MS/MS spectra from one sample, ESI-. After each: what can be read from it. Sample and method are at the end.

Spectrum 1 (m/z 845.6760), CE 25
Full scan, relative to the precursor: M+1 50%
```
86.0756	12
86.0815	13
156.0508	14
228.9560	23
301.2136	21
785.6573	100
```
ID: Composition C47H94N2O8P-; not identified further. Retention 1039 s.

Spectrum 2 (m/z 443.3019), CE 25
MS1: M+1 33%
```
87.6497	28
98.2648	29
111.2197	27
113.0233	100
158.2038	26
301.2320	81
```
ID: Ion formula probably C24H43O7-. This scan alone may not settle the call. Much of the strong signal is not assigned to this ion. Retention 1074 s.

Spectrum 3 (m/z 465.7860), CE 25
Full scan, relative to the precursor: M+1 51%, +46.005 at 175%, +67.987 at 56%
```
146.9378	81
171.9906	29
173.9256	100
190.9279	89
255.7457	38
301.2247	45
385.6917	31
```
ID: Reads as inorganic or metal-containing ion. Confidence 0.65. Retention 1108 s.

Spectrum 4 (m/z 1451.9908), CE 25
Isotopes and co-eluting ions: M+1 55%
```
78.9576	27
152.9951	42 C3H6O5P-
279.2334	100 C18H31O2-
280.2365	26
281.2475	39 C18H33O2-
305.1219	17
348.0135	16
370.2465	15
415.2249	55 C21H36O6P-
417.2363	17
538.2359	13
697.4796	53
786.2014	19
1451.9730	70
```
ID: Ion formula probably C81H145O17P2-. Confidence 0.66. Retention 1124 s.

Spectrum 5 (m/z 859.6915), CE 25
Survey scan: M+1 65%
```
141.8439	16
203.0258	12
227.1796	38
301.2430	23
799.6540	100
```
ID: Composition C48H96N2O8P-; not identified further. Retention 1150 s.

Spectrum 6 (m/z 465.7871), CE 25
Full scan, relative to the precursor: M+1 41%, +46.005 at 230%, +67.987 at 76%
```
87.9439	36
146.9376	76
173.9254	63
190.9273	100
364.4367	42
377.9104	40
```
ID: Reads as inorganic or metal-containing ion. Confidence 0.65. Retention 1157 s.

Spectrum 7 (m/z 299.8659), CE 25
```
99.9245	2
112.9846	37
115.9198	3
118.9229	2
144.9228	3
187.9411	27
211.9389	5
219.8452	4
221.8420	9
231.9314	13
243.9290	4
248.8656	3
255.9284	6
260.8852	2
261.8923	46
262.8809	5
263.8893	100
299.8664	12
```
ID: Reads as inorganic or metal-containing ion. Confidence 0.80. Retention 1175 s.

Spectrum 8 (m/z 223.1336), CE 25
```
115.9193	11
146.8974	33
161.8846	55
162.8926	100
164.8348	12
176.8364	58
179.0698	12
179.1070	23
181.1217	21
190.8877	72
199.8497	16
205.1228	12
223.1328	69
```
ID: No formula scored well. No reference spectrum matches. The spectrum may be mixed. Retention 1176 s.

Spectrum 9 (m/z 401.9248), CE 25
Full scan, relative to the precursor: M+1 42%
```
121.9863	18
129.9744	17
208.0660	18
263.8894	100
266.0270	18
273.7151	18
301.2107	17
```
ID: Reads as inorganic or metal-containing ion. Confidence 0.65. Retention 1216 s.

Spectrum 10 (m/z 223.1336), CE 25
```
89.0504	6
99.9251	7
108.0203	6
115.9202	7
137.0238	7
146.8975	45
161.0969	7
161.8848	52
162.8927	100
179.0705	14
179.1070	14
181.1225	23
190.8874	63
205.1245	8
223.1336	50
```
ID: No formula scored well. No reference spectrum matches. The spectrum may be mixed. Retention 1221 s.

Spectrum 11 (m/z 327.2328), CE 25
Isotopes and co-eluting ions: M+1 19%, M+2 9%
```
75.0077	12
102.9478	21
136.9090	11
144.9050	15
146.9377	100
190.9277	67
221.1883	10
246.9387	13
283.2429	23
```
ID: Ion formula probably C22H31O2-. This scan alone may not settle the call. Much of the strong signal is not assigned to this ion. Retention 1255 s.

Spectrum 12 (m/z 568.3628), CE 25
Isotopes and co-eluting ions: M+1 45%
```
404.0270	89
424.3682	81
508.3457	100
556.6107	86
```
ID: Composition C27H55NO9P-; not identified further. Retention 1261 s.

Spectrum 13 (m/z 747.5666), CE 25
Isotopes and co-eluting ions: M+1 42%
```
112.9842	11
140.9561	11
147.8916	12
188.0436	11 C6H8N2O5-•
203.1678	13
301.2256	38
422.8991	14
687.5449	100 C38H76N2O6P- (C2H4O2 lost)
```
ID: Likely the lipid PE-Cer 36:1;O2 (C38H77N2O6P, [M+CH3COO]-). Confidence 0.72. Retention 1269 s.

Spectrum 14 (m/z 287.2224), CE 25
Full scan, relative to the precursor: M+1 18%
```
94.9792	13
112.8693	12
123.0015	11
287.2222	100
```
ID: Ion formula probably C16H31O4-. This ion alone may not settle the call. Retention 1278 s.

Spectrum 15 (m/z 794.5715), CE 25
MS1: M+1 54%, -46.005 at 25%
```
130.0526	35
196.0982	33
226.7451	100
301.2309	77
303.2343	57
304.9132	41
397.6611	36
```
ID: Ion formula probably C45H81NO8P-. Much of the strong signal is not assigned to this ion. Retention 1329 s.

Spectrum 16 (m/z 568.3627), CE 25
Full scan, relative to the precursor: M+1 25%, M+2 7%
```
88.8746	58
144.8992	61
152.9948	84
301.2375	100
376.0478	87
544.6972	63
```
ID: Ion C27H55NO9P-, likely [M+CH3COO]- of C25H52NO7P; structure open. Much of the strong signal is not assigned to this ion. Retention 1329 s.

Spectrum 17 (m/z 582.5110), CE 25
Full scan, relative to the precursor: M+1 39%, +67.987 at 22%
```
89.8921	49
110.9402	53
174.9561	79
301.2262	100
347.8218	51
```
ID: Ion formula probably C35H68NO5-. Much of the strong signal is not assigned to this ion. Retention 1329 s.

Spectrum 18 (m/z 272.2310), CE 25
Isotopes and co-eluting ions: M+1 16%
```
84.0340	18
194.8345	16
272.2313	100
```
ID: Ion formula probably C16H31O3-. What was isolated is the M+1 isotope of that ion. Retention 1332 s.

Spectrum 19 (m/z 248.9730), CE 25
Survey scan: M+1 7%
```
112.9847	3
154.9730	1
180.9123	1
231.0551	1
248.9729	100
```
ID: Reads as inorganic or metal-containing ion. Confidence 0.65. Retention 1339 s.

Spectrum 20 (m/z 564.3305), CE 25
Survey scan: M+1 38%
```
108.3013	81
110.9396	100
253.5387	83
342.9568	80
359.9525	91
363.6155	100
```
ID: Composition C27H51NO9P-; not identified further. This scan alone may not settle the call. Much of the strong signal is not assigned to this ion. Retention 1363 s.

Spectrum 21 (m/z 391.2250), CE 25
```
152.9953	21 C3H6O5P-
174.9556	15
202.9293	29
211.1424	12
255.2327	100 C16H31O2-
301.2247	13
362.8729	15
391.2272	16 C19H36O6P- (precursor)
```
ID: Ion formula probably C19H36O6P-. Possibly formed in the source. Confidence 0.60. The spectrum may be mixed. Retention 1370 s.

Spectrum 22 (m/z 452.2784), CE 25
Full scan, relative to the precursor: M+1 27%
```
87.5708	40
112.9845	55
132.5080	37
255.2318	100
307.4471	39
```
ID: A weak lead: LPE 16:0, C21H44NO7P, [M-H]-. Much of the strong signal is not assigned to this ion. Retention 1385 s.

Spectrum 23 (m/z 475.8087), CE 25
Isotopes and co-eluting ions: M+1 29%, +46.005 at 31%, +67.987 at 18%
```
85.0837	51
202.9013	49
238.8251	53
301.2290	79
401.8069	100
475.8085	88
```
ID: Reads as inorganic or metal-containing ion. Confidence 0.65. Retention 1400 s.

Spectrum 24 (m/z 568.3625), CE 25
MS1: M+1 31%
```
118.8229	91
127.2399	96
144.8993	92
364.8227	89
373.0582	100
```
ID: Ion C27H55NO9P-, likely [M+CH3COO]- of C25H52NO7P; structure open. Much of the strong signal is not assigned to this ion. Retention 1410 s.

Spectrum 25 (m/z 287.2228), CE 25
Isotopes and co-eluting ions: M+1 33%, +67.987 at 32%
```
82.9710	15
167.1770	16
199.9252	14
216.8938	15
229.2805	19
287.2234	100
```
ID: Ion formula probably C16H31O4-. Retention 1416 s.

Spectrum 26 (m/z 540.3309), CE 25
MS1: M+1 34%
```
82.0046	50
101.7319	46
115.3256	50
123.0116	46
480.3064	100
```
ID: Composition C25H51NO9P-; not identified further. This scan alone may not settle the call. Retention 1435 s.

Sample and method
Mass spectrometer: Thermo Q Exactive Plus Orbitrap
Study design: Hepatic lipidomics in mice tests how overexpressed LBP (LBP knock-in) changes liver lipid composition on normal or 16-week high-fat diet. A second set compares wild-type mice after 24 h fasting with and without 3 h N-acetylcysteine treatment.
Method: negative mode, reversed phase C18
Run type: pooled QC
Sample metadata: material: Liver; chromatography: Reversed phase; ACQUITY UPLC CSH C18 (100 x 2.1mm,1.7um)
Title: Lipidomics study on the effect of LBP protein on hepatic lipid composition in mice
